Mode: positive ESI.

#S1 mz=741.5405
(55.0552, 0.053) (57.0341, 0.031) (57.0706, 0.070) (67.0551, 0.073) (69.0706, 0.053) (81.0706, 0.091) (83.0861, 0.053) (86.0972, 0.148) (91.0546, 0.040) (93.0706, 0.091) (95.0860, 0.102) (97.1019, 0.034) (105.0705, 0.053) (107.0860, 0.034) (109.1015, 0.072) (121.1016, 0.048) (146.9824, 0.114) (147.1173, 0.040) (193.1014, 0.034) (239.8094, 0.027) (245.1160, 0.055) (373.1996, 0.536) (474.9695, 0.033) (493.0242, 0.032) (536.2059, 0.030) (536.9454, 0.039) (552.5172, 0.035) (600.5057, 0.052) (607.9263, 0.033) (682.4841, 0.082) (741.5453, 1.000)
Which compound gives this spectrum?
By mass alone: 147.1173 C11H15+, 121.1016 C9H13+, 109.1015 C8H13+, 107.0860 C8H11+, 105.0705 C8H9+, 97.1019 C7H13+, 95.0860 C7H11+, 93.0706 C7H9+, 91.0546 C7H7+, 86.0972 C5H12N+, 83.0861 C6H11+, 81.0706 C6H9+, 69.0706 C5H9+, 67.0551 C5H7+, 57.0706 C4H9+, 57.0341 C3H5O+, 55.0552 C4H7+. Tentative formulas, best first: C44H73N2O7+, score 0.31. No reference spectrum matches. RT = 281 s

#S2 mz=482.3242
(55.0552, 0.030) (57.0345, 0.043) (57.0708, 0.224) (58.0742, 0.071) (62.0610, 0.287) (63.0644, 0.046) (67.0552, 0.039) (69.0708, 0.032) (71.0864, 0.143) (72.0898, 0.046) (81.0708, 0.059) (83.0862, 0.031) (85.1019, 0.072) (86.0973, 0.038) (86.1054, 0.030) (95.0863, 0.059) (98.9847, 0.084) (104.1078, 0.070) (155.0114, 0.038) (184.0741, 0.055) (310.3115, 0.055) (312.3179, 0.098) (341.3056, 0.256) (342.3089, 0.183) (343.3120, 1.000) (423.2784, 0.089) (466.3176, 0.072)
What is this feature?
Ion formula C23H49NO7P+; adduct and structure open. RT = 181 s

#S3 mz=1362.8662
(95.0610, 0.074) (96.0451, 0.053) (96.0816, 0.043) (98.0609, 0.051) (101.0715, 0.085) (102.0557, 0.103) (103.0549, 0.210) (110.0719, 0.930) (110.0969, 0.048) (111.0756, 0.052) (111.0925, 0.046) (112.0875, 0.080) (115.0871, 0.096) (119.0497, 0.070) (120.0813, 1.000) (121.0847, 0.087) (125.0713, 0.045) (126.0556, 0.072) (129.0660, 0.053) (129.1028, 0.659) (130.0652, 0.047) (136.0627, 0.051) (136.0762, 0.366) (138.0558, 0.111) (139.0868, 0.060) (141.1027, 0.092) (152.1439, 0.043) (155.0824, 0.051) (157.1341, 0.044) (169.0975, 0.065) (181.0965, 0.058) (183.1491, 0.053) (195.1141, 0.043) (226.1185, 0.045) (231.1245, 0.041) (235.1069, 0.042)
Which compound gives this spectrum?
By mass alone: 155.0824 C7H11N2O2+, 138.0558 C7H8NO2+, 136.0627 C5H6N5+, 129.0660 C5H9N2O2+, 126.0556 C6H8NO2+, 120.0813 C8H10N+, 115.0871 C5H11N2O+, 112.0875 C5H10N3+, 110.0719 C5H8N3+, 103.0549 C8H7+, 102.0557 C4H8NO2+, 101.0715 C4H9N2O+, 98.0609 C5H8NO+, 96.0451 C5H6NO+, 95.0610 C5H7N2+. No formula scored well. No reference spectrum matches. RT = 151 s

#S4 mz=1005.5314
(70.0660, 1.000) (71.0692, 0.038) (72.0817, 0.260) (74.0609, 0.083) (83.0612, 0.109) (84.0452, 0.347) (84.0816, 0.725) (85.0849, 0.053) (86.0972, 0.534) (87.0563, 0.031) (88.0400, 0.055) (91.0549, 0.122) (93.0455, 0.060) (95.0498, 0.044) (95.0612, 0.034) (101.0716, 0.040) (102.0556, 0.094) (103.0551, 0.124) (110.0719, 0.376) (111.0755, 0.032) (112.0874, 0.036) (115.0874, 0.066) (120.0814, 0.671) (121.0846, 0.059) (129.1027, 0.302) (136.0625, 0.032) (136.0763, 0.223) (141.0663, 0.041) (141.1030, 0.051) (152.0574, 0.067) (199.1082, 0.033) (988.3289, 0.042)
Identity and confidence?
By mass alone: 141.1030 C7H13N2O+, 120.0814 C8H10N+, 115.0874 C5H11N2O+, 110.0719 C5H8N3+, 103.0551 C8H7+, 102.0556 C4H8NO2+, 93.0455 C5H5N2+, 91.0549 C7H7+, 88.0400 C3H6NO2+, 86.0972 C5H12N+, 84.0816 C5H10N+, 84.0452 C4H6NO+, 83.0612 C4H7N2+, 74.0609 C3H8NO+, 72.0817 C4H10N+, 70.0660 C4H8N+. No formula scored well. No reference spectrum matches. RT = 149 s

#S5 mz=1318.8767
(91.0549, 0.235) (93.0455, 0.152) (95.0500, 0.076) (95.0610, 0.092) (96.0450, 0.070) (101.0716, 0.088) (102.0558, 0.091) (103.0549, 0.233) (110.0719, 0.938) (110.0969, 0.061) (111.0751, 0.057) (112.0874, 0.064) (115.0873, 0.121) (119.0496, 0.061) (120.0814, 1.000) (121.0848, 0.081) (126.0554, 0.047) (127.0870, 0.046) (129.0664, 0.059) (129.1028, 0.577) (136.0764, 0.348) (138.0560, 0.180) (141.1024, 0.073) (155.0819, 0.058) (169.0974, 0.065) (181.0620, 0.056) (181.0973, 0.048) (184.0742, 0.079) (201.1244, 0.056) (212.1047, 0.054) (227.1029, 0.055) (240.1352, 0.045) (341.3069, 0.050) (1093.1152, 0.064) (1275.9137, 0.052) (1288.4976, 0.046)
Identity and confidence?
By mass alone: 138.0560 C7H8NO2+, 136.0764 C8H10NO+, 129.0664 C5H9N2O2+, 120.0814 C8H10N+, 115.0873 C5H11N2O+, 112.0874 C5H10N3+, 110.0969 C7H12N+, 110.0719 C5H8N3+, 103.0549 C8H7+, 102.0558 C4H8NO2+, 101.0716 C4H9N2O+, 96.0450 C5H6NO+, 95.0610 C5H7N2+, 95.0500 C6H7O+, 93.0455 C5H5N2+, 91.0549 C7H7+. No formula scored well. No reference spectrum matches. RT = 167 s

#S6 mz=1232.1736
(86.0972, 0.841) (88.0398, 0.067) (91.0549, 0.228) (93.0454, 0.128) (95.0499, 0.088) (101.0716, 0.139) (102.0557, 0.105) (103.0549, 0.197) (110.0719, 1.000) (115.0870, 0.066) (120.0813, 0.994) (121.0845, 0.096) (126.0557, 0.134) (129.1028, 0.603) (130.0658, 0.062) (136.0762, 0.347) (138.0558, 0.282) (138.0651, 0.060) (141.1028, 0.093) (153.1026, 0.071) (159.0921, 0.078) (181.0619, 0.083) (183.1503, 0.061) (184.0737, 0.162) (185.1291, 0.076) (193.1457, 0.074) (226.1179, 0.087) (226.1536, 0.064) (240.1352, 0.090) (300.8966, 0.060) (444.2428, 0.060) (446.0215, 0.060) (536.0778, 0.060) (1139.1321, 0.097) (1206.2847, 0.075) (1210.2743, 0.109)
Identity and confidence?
By mass alone: 159.0921 C10H11N2+, 138.0558 C7H8NO2+, 130.0658 C9H8N+, 126.0557 C6H8NO2+, 120.0813 C8H10N+, 115.0870 C5H11N2O+, 110.0719 C5H8N3+, 103.0549 C8H7+, 102.0557 C4H8NO2+, 101.0716 C4H9N2O+, 95.0499 C6H7O+, 93.0454 C5H5N2+, 91.0549 C7H7+, 88.0398 C3H6NO2+, 86.0972 C5H12N+. No formula scored well. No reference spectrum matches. RT = 347 s

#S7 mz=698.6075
(55.0551, 0.104) [C4H7+] (57.0707, 0.084) [C4H9+] (67.0552, 0.125) [C5H7+] (69.0707, 0.114) [C5H9+] (71.0864, 0.097) [C5H11+] (79.0549, 0.041) [C6H7+] (81.0707, 0.291) [C6H9+] (83.0865, 0.083) [C6H11+] (91.0551, 0.090) [C7H7+] (93.0706, 0.087) [C7H9+] (95.0862, 0.246) [C7H11+] (97.1022, 0.065) [C7H13+] (105.0706, 0.149) [C8H9+] (107.0863, 0.120) [C8H11+] (108.0428, 0.036) (109.1019, 0.177) [C8H13+] (119.0861, 0.157) [C9H11+] (121.1017, 0.103) [C9H13+] (123.1172, 0.075) [C9H15+] (133.1019, 0.098) [C10H13+] (134.1020, 0.039) (135.1174, 0.137) [C10H15+] (146.9825, 0.071) (147.1174, 0.243) [C11H15+] (148.9977, 0.077) (149.1333, 0.064) [C11H17+] (161.1326, 0.220) [C12H17+] (175.1482, 0.104) (243.2098, 0.072) (259.2413, 0.040) (280.7215, 0.037) (369.3523, 1.000) [C27H45+] (572.4769, 0.047)
Which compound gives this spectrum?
Ion C45H80NO4+, likely [M+NH4]+ of C45H76O4; structure open. Likely class: Steroids and steroid derivatives. Estimated probability 0.90. RT = 316 s

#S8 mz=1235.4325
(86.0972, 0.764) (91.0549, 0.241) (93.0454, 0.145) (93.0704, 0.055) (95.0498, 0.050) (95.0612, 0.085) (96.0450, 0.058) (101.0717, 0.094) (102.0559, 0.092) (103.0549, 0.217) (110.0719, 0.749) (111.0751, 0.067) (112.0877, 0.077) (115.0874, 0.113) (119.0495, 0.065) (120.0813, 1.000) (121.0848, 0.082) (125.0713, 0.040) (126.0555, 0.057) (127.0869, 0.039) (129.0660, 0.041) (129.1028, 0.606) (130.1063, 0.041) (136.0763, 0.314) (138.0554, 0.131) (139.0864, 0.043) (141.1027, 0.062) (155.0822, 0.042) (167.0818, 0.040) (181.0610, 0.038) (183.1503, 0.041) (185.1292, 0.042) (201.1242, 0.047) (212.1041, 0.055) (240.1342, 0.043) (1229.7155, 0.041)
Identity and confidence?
By mass alone: 120.0813 C8H10N+, 115.0874 C5H11N2O+, 112.0877 C5H10N3+, 110.0719 C5H8N3+, 103.0549 C8H7+, 102.0559 C4H8NO2+, 101.0717 C4H9N2O+, 96.0450 C5H6NO+, 95.0612 C5H7N2+, 93.0704 C7H9+, 93.0454 C5H5N2+, 91.0549 C7H7+, 86.0972 C5H12N+. No formula scored well. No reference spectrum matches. RT = 358 s

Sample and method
Acquired on: Q Exactive Plus
Study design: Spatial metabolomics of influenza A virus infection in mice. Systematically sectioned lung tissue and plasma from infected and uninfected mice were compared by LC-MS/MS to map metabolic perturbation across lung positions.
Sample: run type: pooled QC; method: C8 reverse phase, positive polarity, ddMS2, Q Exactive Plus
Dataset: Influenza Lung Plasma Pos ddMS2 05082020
